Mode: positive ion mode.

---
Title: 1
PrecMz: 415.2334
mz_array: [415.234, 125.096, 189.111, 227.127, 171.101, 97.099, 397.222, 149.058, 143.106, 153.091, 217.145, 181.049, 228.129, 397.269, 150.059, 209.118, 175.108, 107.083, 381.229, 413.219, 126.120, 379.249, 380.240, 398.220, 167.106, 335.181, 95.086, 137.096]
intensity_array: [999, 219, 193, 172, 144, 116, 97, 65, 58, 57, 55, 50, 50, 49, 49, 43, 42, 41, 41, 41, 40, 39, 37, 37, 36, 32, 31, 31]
ann: ["precursor", "C8H13O+", "C9H17O4+", "C12H19O4+", "C9H15O3+", null, "C21H33O7+", null, "C8H15O2+", "C9H13O2+", null, "C9H9O4+", null, null, null, null, null, null, null, null, null, null, null, null, "C10H15O2+", null, "C7H11+", "C9H13O+"]
Call: Best ion formula, uncertain: C21H35O8+. May be an in-source fragment. Eluted at 4.4 min.

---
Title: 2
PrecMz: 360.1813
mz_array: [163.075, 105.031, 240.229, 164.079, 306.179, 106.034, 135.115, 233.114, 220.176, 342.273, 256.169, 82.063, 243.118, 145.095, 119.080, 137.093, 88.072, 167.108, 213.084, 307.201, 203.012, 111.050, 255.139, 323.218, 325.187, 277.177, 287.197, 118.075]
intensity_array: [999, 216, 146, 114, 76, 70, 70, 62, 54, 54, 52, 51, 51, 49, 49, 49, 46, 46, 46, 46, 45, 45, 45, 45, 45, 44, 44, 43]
ann: ["C10H11O2+", null, null, null, null, null, null, null, null, null, "C17H22NO+", null, null, null, null, null, null, null, null, null, null, null, null, null, null, null, null, null]
Call: Best ion formula, uncertain: C20H26NO5+. Eluted at 4.8 min.

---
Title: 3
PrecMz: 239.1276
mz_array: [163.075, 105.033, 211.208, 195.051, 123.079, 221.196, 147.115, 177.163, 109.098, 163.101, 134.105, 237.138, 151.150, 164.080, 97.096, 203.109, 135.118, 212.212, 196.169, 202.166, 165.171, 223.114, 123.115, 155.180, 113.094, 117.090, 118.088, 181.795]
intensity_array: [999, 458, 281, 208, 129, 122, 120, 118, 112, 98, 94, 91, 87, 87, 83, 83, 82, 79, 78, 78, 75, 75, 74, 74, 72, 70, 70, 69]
ann: ["C10H11O2+", "C7H5O+", null, null, "C8H11O+", null, "C11H15+", null, null, null, null, null, null, null, null, null, null, null, null, null, null, null, "C9H15+", null, null, "C6H13O2+", null, null]
Call: Ion C13H19O4+, likely [M+H]+ of C13H18O4; structure open. Eluted at 5.0 min.
Candidates for C13H18O4 [M+H]+, with the chance of each: 1-(2-hydroxypropoxy)propan-2-yl benzoate, CC(O)COCC(C)OC(=O)c1ccccc1 38%; 1-(1-hydroxypropan-2-yloxy)propan-2-yl benzoate, CC(CO)OCC(C)OC(=O)c1ccccc1 9%; not listed 53%

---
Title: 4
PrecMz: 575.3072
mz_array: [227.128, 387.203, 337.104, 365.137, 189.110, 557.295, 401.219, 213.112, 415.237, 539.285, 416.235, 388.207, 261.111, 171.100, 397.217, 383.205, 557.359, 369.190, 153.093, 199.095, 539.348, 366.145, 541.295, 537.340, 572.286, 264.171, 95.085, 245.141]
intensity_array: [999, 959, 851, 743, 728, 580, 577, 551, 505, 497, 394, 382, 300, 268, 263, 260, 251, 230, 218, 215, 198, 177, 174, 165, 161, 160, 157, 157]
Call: Composition C28H47O12+; not identified further. A better scan would help confirm this. Eluted at 5.0 min.

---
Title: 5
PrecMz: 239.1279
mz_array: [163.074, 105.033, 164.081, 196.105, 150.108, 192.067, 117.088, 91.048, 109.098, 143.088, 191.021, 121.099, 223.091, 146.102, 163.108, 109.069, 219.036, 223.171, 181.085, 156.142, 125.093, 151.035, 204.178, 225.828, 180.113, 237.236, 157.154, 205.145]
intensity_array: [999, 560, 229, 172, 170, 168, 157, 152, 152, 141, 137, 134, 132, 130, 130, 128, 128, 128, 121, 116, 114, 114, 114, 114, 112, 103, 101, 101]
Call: Ion C13H19O4+, likely [M+H]+ of C13H18O4; structure open. Much of the strong signal is not assigned to this ion. Eluted at 4.9 min.

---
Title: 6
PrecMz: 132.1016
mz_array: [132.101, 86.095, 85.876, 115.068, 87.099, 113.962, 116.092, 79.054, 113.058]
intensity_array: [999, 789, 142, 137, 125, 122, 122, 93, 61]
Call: Composition C6H14NO2+; not identified further. Eluted at 4.2 min.

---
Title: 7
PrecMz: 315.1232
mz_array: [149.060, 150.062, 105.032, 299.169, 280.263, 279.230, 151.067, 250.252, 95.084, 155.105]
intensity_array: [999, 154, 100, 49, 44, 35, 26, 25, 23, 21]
ann: ["C9H9O2+", null, null, null, null, null, null, null, null, null]
Call: Ion C18H19O5+, likely [M+H]+ of C18H18O5; structure open. A better scan would help confirm this. Eluted at 5.0 min.
Candidates for C18H18O5 [M+H]+, with the chance of each: Diethylene glycol dibenzoate, O=C(OCCOCCOC(=O)c1ccccc1)c1ccccc1 29%; not listed 71%

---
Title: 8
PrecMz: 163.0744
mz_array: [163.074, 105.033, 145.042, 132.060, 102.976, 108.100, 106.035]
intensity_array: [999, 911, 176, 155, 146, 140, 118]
ann: ["precursor", "C7H5O+", null, null, null, null, null]
Call: Ion C10H11O2+, likely [M+H]+ of C10H10O2; structure open. A better scan would help confirm this. Eluted at 4.7 min.
Candidates, with the chance of each: Benzoylacetone, CC(=O)CC(=O)c1ccccc1 as [M+H]+ 39%; Allyl benzoate, C=CCOC(=O)c1ccccc1 as [M+H]+ 31%; 3-hydroxypropyl benzoate, O=C(OCCCO)c1ccccc1 as [M+H-H2O]+ 3%; not listed 27%

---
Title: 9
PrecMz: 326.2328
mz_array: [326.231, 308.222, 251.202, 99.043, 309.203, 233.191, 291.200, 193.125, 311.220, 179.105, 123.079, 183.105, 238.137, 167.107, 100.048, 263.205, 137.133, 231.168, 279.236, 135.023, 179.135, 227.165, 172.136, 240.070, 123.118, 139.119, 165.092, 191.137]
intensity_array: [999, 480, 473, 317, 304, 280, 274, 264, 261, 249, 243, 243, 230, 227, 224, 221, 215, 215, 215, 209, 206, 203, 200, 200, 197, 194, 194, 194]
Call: Composition C18H32NO4+; not identified further. Eluted at 4.6 min.

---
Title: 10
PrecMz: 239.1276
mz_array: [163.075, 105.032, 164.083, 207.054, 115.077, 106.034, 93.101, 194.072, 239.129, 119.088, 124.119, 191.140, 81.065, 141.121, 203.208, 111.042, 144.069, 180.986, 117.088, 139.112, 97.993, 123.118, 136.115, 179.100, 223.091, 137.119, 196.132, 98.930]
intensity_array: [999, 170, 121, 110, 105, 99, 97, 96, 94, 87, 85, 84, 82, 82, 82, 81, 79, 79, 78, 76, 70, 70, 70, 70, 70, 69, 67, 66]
ann: ["C10H11O2+", "C7H5O+", "C10H12O2+•", null, null, null, null, null, "precursor", null, null, null, null, null, null, null, null, null, null, "C9H15O+", null, null, null, null, null, null, null, null]
Call: Ion C13H19O4+, likely [M+H]+ of C13H18O4; structure open. Eluted at 4.9 min.
Candidates for C13H18O4 [M+H]+, with the chance of each: 1-(2-hydroxypropoxy)propan-2-yl benzoate, CC(O)COCC(C)OC(=O)c1ccccc1 12%; 1-(1-hydroxypropan-2-yloxy)propan-2-yl benzoate, CC(CO)OCC(C)OC(=O)c1ccccc1 5%; not listed 83%

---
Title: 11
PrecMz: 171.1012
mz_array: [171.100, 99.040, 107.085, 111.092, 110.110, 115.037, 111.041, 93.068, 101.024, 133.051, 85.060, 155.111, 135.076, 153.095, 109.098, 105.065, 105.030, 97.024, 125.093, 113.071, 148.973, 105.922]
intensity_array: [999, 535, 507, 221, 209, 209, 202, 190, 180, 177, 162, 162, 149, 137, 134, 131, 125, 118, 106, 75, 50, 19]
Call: Composition C9H15O3+; not identified further. A better scan would help confirm this. Much of the strong signal is not assigned to this ion. Eluted at 4.2 min.

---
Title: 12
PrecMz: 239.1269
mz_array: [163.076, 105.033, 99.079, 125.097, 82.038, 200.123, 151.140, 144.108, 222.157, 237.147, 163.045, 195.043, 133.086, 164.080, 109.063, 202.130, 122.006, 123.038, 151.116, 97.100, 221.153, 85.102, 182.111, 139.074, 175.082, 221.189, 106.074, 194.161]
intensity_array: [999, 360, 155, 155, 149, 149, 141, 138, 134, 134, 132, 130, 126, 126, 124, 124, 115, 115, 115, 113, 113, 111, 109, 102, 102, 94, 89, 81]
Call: Composition C13H19O4+; not identified further. A better scan would help confirm this. Eluted at 5.2 min.

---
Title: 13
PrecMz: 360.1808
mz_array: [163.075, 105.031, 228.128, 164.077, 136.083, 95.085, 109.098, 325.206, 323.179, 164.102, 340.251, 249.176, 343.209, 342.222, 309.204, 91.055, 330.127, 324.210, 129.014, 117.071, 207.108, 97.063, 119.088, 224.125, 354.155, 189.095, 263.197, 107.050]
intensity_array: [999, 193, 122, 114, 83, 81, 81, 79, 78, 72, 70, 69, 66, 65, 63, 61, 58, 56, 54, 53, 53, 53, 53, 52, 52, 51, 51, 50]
ann: ["C10H11O2+", null, null, null, null, "C7H11+", null, null, null, null, null, null, null, null, null, "C7H7+", null, null, null, null, null, null, null, null, null, null, null, null]
Call: Best ion formula, uncertain: C20H26NO5+. Eluted at 4.5 min.
Candidates for C20H22O5 [M+NH4]+, with the chance of each: Di(propylene glycol) dibenzoate, CC(COCC(C)OC(=O)c1ccccc1)OC(=O)c1ccccc1 21%; not listed 79%

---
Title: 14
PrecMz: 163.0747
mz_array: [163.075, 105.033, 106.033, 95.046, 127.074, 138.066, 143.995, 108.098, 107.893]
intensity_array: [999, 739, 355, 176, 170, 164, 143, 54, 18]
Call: Best ion formula, uncertain: C10H11O2+. A better scan would help confirm this. Eluted at 4.8 min.

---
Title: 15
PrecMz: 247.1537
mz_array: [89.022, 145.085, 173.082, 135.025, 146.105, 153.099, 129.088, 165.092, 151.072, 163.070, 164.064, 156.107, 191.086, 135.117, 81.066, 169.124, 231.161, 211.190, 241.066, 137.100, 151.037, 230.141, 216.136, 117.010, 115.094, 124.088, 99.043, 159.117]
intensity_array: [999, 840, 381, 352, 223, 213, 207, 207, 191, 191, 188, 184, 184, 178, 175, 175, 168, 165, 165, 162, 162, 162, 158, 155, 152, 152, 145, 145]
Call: Composition C12H23O5+; not identified further. A better scan would help confirm this. Much of the strong signal is not assigned to this ion. Eluted at 4.9 min.

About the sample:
Species: Homo sapiens
Instrument: maXis
Preparation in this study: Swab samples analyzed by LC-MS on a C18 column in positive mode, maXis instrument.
Method: C18 column, positive mode, maXis
Material: skin swab, ear
Title: Surferbiome London
